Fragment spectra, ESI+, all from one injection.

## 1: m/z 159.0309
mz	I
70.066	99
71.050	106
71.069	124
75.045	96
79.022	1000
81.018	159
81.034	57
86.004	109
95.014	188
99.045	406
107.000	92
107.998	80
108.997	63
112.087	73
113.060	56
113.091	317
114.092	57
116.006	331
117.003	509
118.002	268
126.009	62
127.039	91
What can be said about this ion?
Low-mass fragments fit 127.039 C6H7O3+, 99.045 C5H7O2+, 81.034 C5H5O+, 71.050 C4H7O+, 70.066 C4H8N+. Retention 1.7 min.

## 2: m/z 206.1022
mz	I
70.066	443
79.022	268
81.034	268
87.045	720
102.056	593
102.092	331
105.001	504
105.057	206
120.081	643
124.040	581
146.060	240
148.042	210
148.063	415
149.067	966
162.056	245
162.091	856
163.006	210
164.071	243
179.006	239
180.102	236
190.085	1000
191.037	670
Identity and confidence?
The ion is C8H16NO5+. This scan alone may not settle the call. Retention 1.7 min.

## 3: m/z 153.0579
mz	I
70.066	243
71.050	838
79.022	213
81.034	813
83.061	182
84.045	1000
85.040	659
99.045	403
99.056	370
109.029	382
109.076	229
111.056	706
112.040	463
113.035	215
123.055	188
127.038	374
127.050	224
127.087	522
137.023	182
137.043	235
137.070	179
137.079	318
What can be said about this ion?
No confident match or formula. Retention 1.7 min.

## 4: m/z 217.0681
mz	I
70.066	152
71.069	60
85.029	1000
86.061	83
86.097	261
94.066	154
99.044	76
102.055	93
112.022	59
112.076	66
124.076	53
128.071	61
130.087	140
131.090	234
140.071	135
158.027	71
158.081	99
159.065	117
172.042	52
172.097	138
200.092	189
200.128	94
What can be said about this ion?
Low-mass fragments fit 140.071 C7H10NO2+, 124.076 C7H10NO+, 112.076 C6H10NO+. Retention 1.8 min.

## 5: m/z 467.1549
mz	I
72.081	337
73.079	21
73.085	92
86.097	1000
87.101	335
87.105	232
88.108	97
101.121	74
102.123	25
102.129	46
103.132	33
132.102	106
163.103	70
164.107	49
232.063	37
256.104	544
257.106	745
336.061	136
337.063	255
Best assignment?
Low-mass fragments fit 132.102 C6H14NO2+, 86.097 C5H12N+, 72.081 C4H10N+. Possible markers: 86.097 (leucine or isoleucine immonium). Retention 1.8 min.

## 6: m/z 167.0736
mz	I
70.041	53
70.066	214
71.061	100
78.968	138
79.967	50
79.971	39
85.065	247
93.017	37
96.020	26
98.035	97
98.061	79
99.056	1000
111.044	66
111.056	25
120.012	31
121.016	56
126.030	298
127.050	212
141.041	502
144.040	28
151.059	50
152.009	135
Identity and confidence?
No annotation. Retention 1.8 min.

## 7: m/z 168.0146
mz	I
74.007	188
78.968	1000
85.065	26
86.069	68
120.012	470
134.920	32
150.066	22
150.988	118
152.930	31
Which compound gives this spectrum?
Likely S-Methylthiocysteine, CSSCC(N)C(=O)O (C4H9NO2S2, [M+H]+). Class: Carboxylic acids and derivatives. Confidence 0.73. Retention 1.8 min.
Annotated peaks: m/z 150.988 C4H7O2S2+ (NH3 lost); m/z 120.012 C3H6NO2S+ (CH4S lost); m/z 78.968 CH3S2+ (C3H7NO2 lost); m/z 74.007 C2H4NS+ (C2H6O2S lost)
Possible structures for C4H9NO2S2 [M+H]+ (probability): S-Methylthiocysteine, CSSCC(N)C(=O)O, p=0.73; not listed, p=0.27

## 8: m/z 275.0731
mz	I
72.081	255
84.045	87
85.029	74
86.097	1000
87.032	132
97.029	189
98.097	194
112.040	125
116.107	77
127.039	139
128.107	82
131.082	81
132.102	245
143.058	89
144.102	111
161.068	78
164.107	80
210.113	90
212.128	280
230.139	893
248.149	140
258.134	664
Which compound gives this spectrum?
Low-mass fragments fit 97.029 C5H5O2+, 85.029 C4H5O2+, 72.081 C4H10N+. Retention 1.8 min.

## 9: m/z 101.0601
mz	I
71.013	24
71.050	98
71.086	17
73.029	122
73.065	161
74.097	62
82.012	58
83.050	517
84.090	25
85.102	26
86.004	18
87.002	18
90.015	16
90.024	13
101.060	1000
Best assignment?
Tentative composition C5H9O2+. Confidence 0.80. Retention 1.8 min.
Annotated peaks: m/z 101.060 precursor; m/z 83.050 C5H7O+ (H2O lost); m/z 73.065 C4H9O+ (CO lost); m/z 73.029 C3H5O2+ (C2H4 lost); m/z 71.050 C4H7O+ (CH2O lost); m/z 71.013 C3H3O2+ (C2H6 lost)

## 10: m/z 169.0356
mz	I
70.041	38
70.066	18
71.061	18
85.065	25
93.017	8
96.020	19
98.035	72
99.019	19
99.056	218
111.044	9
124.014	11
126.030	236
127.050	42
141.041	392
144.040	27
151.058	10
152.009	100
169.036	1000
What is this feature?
Likely Uric acid, O=c1[nH]c(=O)c2[nH]c(O)nc2[nH]1 (C5H4N4O3, [M+H]+). Class: Imidazopyrimidines. Confidence 0.86. Retention 1.9 min.
Annotated peaks: m/z 169.036 precursor; m/z 141.041 C4H5N4O2+ (CO lost); m/z 126.030 C4H4N3O2+ (HNCO lost); m/z 99.019 C3H3N2O2+ (C2H2N2O lost); m/z 98.035 C3H4N3O+ (C2HNO2 lost); m/z 96.020 C3H2N3O+ (C2H3NO2 lost)
Possible structures for C5H4N4O3 [M+H]+ (probability): Uric acid, O=c1[nH]c(=O)c2[nH]c(O)nc2[nH]1, p=0.86; 2,4-dihydro-1H-pyrazolo[4,3-d]pyrimidine-3,5,7-trione, O=c1[nH]c(=O)c2[nH][nH]c(=O)c2[nH]1, p=0.04; not listed, p=0.10

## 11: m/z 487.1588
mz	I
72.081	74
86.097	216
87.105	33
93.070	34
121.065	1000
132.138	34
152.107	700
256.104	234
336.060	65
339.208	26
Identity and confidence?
Formula candidates: C17H31N2O12S+ (score 0.70, explains 96%). Assuming C17H31N2O12S+: fragments: 336.060 C8H18NO11S+, 256.104 C8H18NO8+, 152.107 C9H14NO+, 121.065 C8H9O+, 86.097 C5H12N+, 72.081 C4H10N+. Retention 1.9 min.

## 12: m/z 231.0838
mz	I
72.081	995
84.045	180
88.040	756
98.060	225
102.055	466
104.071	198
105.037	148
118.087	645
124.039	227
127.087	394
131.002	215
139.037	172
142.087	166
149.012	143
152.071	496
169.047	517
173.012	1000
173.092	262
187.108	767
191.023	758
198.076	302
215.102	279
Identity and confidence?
Low-mass fragments fit 173.092 C7H13N2O3+, 152.071 C8H10NO2+, 127.087 C6H11N2O+, 124.039 C6H6NO2+, 102.055 C4H8NO2+, 98.060 C5H8NO+, 88.040 C3H6NO2+, 84.045 C4H6NO+. Possible markers: 84.045 (glutamate or glutamine fragment). Retention 2.0 min.

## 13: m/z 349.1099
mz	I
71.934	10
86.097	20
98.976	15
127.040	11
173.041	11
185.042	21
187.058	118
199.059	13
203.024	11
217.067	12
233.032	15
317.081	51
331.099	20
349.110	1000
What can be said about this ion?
Mass differences fit C5H8O4 to 217.067, C6H10O5 to 187.058. Low-mass fragments fit 127.040 C6H7O3+, 86.097 C5H12N+. Possible markers: 86.097 (leucine or isoleucine immonium). Retention 2.0 min.

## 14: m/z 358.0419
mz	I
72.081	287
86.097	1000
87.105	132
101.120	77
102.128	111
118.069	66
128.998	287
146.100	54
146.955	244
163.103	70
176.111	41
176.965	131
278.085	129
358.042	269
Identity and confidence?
Mass differences fit SO3 to 278.085. Low-mass fragments fit 102.128 C6H16N+, 86.097 C5H12N+, 72.081 C4H10N+. Possible markers: 86.097 (leucine or isoleucine immonium). Formula candidates: C16H18Cl2NO2S+ (score 0.10, explains 89%). Retention 2.0 min.

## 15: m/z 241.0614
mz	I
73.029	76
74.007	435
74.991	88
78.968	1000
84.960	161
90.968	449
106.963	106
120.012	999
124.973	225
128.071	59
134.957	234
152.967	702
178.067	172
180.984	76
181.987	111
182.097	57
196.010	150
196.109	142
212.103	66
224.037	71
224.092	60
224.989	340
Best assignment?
Tentative composition C8H14N2NaO3S+. Another ion of the same compound would help confirm this. Some main peaks are unassigned, so the spectrum may be mixed. Retention 2.0 min.

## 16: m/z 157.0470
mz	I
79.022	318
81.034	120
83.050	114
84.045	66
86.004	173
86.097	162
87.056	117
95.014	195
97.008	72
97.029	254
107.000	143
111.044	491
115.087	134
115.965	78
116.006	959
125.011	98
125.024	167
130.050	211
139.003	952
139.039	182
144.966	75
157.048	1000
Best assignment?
Low-mass fragments fit 87.056 C3H7N2O+, 84.045 C4H6NO+. Retention 2.1 min.

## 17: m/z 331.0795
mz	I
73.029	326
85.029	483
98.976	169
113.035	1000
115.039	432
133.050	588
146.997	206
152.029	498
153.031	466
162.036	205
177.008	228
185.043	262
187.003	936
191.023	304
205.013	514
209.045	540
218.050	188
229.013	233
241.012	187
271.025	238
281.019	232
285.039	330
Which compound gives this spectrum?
Mass differences fit C2H6O to 285.039. Low-mass fragments fit 133.050 C5H9O4+, 115.039 C5H7O3+, 113.035 C4H5N2O2+, 85.029 C4H5O2+, 73.029 C3H5O2+. Retention 2.1 min.

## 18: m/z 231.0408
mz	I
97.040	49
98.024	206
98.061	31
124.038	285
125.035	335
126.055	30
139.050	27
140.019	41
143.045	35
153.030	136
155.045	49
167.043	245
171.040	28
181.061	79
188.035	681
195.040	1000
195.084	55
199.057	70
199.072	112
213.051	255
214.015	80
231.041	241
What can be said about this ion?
Mass differences fit HNCO to 188.035. Low-mass fragments fit 153.030 C6H5N2O3+, 125.035 C5H5N2O2+, 98.024 C4H4NO2+. Formula candidates: C11H7N2O4+ (score 0.60, explains 55%). The first would be C11H6N2O4 as [M+H]+. Retention 2.2 min.

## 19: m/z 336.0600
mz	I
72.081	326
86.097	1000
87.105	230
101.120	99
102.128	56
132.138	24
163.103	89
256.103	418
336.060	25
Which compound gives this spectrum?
Mass differences fit SO3 to 256.103. Low-mass fragments fit 102.128 C6H16N+, 86.097 C5H12N+, 72.081 C4H10N+. Possible markers: 86.097 (leucine or isoleucine immonium). Retention 2.2 min.

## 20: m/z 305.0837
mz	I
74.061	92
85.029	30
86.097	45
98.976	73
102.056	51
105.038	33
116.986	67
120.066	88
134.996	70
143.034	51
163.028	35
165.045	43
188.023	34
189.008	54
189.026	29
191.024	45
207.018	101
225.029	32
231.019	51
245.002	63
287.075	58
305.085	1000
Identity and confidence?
Mass differences fit H2O to 287.075. Low-mass fragments fit 74.061 C3H8NO+. Retention 2.2 min.

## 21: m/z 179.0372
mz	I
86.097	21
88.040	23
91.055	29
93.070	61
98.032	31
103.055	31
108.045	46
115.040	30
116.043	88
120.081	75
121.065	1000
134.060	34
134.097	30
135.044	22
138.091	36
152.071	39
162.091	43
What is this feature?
The ion is C6H11O4S+. This scan alone may not settle the call. Some main peaks are unassigned, so the spectrum may be mixed. Retention 2.2 min.

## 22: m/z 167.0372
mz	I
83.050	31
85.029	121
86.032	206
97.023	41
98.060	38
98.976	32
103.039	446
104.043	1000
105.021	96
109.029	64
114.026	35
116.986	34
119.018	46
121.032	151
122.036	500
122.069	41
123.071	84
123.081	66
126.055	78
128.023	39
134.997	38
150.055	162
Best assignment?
Tentative composition C5H11O4S+. The call may need more than this one scan. Some main peaks are unassigned, so the spectrum may be mixed. Retention 2.3 min.

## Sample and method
Species named by the depositors: Streptomyces
Mass spectrometer: Q Exactive
Study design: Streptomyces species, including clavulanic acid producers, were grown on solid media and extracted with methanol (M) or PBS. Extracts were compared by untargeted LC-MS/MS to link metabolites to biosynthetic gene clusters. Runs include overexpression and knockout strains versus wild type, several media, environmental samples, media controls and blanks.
Sample metadata: genotype: wild type; extract: methanol
Dataset: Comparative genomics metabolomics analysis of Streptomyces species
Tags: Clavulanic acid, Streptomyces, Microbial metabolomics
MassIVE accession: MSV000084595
